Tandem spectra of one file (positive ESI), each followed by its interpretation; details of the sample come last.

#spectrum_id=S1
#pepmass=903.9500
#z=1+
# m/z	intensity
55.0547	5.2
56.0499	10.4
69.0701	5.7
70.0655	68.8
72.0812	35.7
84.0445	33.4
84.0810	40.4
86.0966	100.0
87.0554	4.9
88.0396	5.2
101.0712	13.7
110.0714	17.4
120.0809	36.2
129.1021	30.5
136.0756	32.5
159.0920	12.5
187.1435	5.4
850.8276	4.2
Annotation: Low-mass fragments fit 159.0920 C10H11N2+, 136.0756 C8H10NO+, 129.1021 C6H13N2O+, 120.0809 C8H10N+, 110.0714 C5H8N3+, 101.0712 C4H9N2O+, 88.0396 C3H6NO2+, 86.0966 C5H12N+, 84.0810 C5H10N+, 84.0445 C4H6NO+, 72.0812 C4H10N+, 70.0655 C4H8N+, 69.0701 C5H9+, 56.0499 C3H6N+, 55.0547 C4H7+. Often a marker: 136.0756 (tyrosine immonium), 120.0809 (phenylalanine immonium), 110.0714 (histidine immonium); isomers are possible. tR 5.1 min.

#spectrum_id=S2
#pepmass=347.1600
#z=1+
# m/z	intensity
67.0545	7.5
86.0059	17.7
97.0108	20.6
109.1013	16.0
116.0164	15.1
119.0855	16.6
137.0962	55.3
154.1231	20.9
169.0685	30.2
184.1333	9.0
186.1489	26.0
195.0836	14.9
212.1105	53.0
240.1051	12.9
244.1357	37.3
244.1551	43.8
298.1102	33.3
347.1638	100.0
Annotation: Low-mass fragments fit 154.1231 C9H16NO+, 137.0962 C9H13O+, 119.0855 C9H11+, 109.1013 C8H13+, 67.0545 C5H7+. tR 3.7 min.

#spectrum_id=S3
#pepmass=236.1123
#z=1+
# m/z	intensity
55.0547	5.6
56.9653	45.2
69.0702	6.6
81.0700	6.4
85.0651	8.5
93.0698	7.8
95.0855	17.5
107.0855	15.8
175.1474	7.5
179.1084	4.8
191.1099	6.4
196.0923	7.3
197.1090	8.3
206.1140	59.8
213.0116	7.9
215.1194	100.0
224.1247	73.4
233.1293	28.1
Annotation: Low-mass fragments fit 107.0855 C8H11+, 95.0855 C7H11+, 93.0698 C7H9+, 85.0651 C5H9O+, 81.0700 C6H9+, 69.0702 C5H9+, 55.0547 C4H7+. tR 4.6 min.

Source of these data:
Organism or sample type: Mus musculus
MS platform: Q Exactive
Preparation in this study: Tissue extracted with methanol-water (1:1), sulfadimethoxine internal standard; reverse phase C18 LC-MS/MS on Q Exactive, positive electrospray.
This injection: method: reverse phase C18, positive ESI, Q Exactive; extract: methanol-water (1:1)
Dataset: ABX 3D Mouse Plates 1-16
Keywords: 3DMouse
